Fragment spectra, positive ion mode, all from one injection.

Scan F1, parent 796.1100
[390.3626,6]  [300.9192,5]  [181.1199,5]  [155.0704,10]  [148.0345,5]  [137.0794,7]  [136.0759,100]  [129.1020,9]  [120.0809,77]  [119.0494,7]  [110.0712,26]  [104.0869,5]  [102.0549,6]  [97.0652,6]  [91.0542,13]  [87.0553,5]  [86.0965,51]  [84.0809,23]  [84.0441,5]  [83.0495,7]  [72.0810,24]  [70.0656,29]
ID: Small ions: 120.0809 C8H10N+, 102.0549 C4H8NO2+, 97.0652 C6H9O+, 91.0542 C7H7+, 87.0553 C3H7N2O+, 86.0965 C5H12N+, 84.0809 C5H10N+, 84.0441 C4H6NO+, 83.0495 C5H7O+, 72.0810 C4H10N+, 70.0656 C4H8N+. Elutes at 274 s.

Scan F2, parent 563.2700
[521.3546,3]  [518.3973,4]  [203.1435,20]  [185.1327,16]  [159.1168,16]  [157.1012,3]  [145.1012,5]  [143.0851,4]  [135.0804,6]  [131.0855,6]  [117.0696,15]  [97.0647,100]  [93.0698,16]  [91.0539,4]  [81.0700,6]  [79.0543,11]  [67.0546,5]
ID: Small ions: 159.1168 C12H15+, 131.0855 C10H11+, 117.0696 C9H9+, 93.0698 C7H9+, 81.0700 C6H9+, 79.0543 C6H7+. Ranked ion formulas (unconfirmed): C26H43O13+ 0.32. Elutes at 276 s.

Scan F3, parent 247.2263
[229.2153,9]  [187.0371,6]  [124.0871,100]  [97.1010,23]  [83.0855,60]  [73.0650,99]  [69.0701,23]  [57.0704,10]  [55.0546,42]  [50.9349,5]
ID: Ion C14H31O3+, likely [M+H]+ of C14H30O3; structure open. Elutes at 279 s.
Peaks:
- 229.2153 C14H29O2+ loss of H2O
- 97.1010 C7H13+
- 83.0855 C6H11+
- 73.0650 C4H9O+
- 69.0701 C5H9+
- 57.0704 C4H9+
- 55.0546 C4H7+

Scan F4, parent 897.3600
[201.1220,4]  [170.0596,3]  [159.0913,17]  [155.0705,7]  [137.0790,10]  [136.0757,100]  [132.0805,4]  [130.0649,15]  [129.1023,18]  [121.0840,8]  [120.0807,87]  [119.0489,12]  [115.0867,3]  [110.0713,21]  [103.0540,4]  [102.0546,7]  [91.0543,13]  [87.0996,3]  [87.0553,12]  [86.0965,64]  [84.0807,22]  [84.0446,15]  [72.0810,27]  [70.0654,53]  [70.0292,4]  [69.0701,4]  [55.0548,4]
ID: Small ions: 159.0913 C10H11N2+, 130.0649 C9H8N+, 120.0807 C8H10N+, 102.0546 C4H8NO2+, 91.0543 C7H7+, 87.0553 C3H7N2O+, 86.0965 C5H12N+, 84.0807 C5H10N+, 84.0446 C4H6NO+, 72.0810 C4H10N+, 70.0654 C4H8N+. Elutes at 280 s.

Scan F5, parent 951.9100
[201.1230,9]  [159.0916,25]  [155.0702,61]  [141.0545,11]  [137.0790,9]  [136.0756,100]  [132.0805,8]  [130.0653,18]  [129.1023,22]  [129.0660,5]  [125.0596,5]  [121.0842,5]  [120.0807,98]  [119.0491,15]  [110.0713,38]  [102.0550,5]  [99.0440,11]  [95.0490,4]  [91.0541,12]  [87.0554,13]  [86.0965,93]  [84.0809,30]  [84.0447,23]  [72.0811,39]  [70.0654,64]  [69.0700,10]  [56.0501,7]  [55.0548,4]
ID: Small ions: 159.0916 C10H11N2+, 132.0805 C9H10N+, 130.0653 C9H8N+, 120.0807 C8H10N+, 102.0550 C4H8NO2+, 91.0541 C7H7+, 87.0554 C3H7N2O+, 86.0965 C5H12N+, 84.0809 C5H10N+, 84.0447 C4H6NO+, 72.0811 C4H10N+, 70.0654 C4H8N+, 69.0700 C5H9+, 56.0501 C3H6N+. Elutes at 282 s.

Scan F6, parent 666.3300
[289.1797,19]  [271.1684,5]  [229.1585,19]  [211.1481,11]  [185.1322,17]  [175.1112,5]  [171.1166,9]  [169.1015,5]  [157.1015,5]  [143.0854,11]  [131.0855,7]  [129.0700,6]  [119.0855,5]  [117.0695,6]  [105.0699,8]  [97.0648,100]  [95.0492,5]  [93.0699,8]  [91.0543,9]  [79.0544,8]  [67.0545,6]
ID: Small ions: 171.1166 C13H15+, 143.0854 C11H11+, 131.0855 C10H11+, 129.0700 C10H9+, 119.0855 C9H11+, 117.0695 C9H9+, 105.0699 C8H9+, 93.0699 C7H9+, 91.0543 C7H7+, 79.0544 C6H7+, 67.0545 C5H7+. Ranked ion formulas (unconfirmed): C30H52NO15+ 0.23. Elutes at 285 s.

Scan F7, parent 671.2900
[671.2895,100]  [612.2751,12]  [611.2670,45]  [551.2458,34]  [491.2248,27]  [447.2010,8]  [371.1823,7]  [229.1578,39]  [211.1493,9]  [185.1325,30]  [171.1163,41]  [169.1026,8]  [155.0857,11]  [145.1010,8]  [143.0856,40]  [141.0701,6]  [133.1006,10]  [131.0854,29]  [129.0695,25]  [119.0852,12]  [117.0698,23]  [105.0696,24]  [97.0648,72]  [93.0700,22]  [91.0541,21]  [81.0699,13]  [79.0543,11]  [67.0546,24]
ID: Best ion formula, uncertain: C32H47O15+. Elutes at 286 s.
Peaks:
- 671.2895 precursor
- 612.2751 C30H44O13+•
- 611.2670 C30H43O13+ loss of C2H4O2
- 551.2458 C28H39O11+
- 491.2248 C26H35O9+
- 447.2010 C24H31O8+
- 229.1578 C16H21O+
- 211.1493 C16H19+
- 185.1325 C14H17+
- 171.1163 C13H15+
- 155.0857 C12H11+
- 145.1010 C11H13+
- 143.0856 C11H11+
- 141.0701 C11H9+
- 133.1006 C10H13+
- 131.0854 C10H11+
- 129.0695 C10H9+
- 119.0852 C9H11+
- 117.0698 C9H9+
- 105.0696 C8H9+
- 97.0648 C6H9O+
- 93.0700 C7H9+
- 91.0541 C7H7+
- 81.0699 C6H9+
- 79.0543 C6H7+
- 67.0546 C5H7+

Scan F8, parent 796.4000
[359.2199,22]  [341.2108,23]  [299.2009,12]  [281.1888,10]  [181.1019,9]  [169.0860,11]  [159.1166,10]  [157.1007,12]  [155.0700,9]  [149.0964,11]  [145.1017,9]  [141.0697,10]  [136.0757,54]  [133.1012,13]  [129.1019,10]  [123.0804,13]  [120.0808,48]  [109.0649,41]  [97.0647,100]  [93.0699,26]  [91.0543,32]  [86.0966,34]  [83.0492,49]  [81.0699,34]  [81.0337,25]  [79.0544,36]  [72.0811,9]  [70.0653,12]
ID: Small ions: 159.1166 C12H15+, 157.1007 C12H13+, 149.0964 C10H13O+, 145.1017 C11H13+, 141.0697 C11H9+, 133.1012 C10H13+, 120.0808 C8H10N+, 93.0699 C7H9+, 91.0543 C7H7+, 86.0966 C5H12N+, 81.0699 C6H9+, 79.0544 C6H7+, 72.0811 C4H10N+, 70.0653 C4H8N+. Elutes at 287 s.

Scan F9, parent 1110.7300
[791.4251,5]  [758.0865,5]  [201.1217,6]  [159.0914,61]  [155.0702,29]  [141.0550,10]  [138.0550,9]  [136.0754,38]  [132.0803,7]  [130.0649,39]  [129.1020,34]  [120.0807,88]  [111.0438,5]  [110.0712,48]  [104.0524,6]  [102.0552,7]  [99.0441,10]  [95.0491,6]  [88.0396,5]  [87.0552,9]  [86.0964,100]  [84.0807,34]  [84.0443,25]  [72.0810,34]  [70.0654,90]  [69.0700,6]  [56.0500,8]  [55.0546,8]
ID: Small ions: 159.0914 C10H11N2+, 141.0550 C7H9O3+, 132.0803 C9H10N+, 130.0649 C9H8N+, 120.0807 C8H10N+, 102.0552 C4H8NO2+, 87.0552 C3H7N2O+, 86.0964 C5H12N+, 84.0807 C5H10N+, 84.0443 C4H6NO+, 72.0810 C4H10N+, 70.0654 C4H8N+, 69.0700 C5H9+, 56.0500 C3H6N+, 55.0546 C4H7+. Elutes at 289 s.

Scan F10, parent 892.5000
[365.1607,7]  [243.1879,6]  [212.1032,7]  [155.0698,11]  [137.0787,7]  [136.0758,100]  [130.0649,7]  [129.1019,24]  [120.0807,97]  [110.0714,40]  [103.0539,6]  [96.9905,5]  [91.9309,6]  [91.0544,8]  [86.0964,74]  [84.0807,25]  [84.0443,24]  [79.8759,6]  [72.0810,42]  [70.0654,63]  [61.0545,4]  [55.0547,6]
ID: Small ions: 130.0649 C9H8N+, 120.0807 C8H10N+, 103.0539 C8H7+, 91.0544 C7H7+, 86.0964 C5H12N+, 84.0807 C5H10N+, 84.0443 C4H6NO+, 72.0810 C4H10N+, 70.0654 C4H8N+, 55.0547 C4H7+. Elutes at 291 s.

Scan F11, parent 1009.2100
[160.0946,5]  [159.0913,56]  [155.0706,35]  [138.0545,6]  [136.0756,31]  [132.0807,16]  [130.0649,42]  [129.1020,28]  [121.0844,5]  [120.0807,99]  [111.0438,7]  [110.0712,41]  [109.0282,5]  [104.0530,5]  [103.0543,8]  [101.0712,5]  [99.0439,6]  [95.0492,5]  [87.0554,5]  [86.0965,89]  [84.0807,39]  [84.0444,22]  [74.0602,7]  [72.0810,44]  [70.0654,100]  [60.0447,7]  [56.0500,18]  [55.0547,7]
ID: Small ions: 159.0913 C10H11N2+, 155.0706 C8H11O3+, 132.0807 C9H10N+, 130.0649 C9H8N+, 120.0807 C8H10N+, 103.0543 C8H7+, 87.0554 C3H7N2O+, 86.0965 C5H12N+, 84.0807 C5H10N+, 84.0444 C4H6NO+, 74.0602 C3H8NO+, 72.0810 C4H10N+, 70.0654 C4H8N+, 60.0447 C2H6NO+, 56.0500 C3H6N+, 55.0547 C4H7+. Elutes at 292 s.

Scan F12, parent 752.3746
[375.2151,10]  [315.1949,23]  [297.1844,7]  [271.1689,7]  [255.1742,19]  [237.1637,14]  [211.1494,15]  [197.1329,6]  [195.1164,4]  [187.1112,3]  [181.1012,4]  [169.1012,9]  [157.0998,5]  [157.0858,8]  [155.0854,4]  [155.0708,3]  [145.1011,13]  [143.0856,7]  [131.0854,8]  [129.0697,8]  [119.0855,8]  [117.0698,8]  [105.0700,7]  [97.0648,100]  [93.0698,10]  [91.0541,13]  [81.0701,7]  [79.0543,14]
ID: Small ions: 169.1012 C13H13+, 145.1011 C11H13+, 143.0856 C11H11+, 131.0854 C10H11+, 129.0697 C10H9+, 119.0855 C9H11+, 117.0698 C9H9+, 105.0700 C8H9+, 93.0698 C7H9+, 91.0541 C7H7+, 81.0701 C6H9+, 79.0543 C6H7+. Elutes at 299 s.

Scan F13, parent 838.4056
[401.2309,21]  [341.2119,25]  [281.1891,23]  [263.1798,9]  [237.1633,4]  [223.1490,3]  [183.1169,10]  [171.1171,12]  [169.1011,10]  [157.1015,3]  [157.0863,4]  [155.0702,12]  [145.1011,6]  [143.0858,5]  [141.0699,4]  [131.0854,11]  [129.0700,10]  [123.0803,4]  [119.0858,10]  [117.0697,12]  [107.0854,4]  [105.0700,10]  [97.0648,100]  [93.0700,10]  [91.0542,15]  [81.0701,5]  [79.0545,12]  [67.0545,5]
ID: Small ions: 171.1171 C13H15+, 169.1011 C13H13+, 145.1011 C11H13+, 143.0858 C11H11+, 131.0854 C10H11+, 129.0700 C10H9+, 119.0858 C9H11+, 117.0697 C9H9+, 105.0700 C8H9+, 93.0700 C7H9+, 91.0542 C7H7+, 79.0545 C6H7+. Elutes at 310 s.

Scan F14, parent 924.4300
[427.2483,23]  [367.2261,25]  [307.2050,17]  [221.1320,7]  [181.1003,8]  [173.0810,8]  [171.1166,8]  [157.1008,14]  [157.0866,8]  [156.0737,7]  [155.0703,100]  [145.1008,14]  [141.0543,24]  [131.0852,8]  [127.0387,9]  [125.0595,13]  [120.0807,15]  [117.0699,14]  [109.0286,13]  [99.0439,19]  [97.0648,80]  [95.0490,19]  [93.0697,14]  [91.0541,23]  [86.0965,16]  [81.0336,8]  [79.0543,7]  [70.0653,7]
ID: Small ions: 171.1166 C13H15+, 157.1008 C12H13+, 157.0866 C8H13O3+, 145.1008 C11H13+, 131.0852 C10H11+, 120.0807 C8H10N+, 117.0699 C9H9+, 93.0697 C7H9+, 91.0541 C7H7+, 86.0965 C5H12N+, 79.0543 C6H7+, 70.0653 C4H8N+. Elutes at 323 s.

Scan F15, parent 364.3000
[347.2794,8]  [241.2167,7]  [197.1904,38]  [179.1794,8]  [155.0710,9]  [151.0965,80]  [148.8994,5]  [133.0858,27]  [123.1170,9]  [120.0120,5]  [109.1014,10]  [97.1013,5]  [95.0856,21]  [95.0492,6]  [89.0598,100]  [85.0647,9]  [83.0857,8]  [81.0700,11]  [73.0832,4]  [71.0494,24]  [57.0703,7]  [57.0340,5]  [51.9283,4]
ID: Small ions: 155.0710 C8H11O3+, 123.1170 C9H15+, 109.1014 C8H13+, 97.1013 C7H13+, 95.0856 C7H11+, 89.0598 C4H9O2+, 83.0857 C6H11+, 81.0700 C6H9+, 71.0494 C4H7O+, 57.0703 C4H9+, 57.0340 C3H5O+. Elutes at 332 s.

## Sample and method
Species: Homo sapiens
Mass spectrometer: Q Exactive
Study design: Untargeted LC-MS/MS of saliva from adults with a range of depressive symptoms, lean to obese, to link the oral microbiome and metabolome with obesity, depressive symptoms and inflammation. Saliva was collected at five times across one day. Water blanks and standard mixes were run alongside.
Sample: extract: 80% methanol; material: saliva; time: 16:00 h
Title: SEED - Saliva Dataset
Accession: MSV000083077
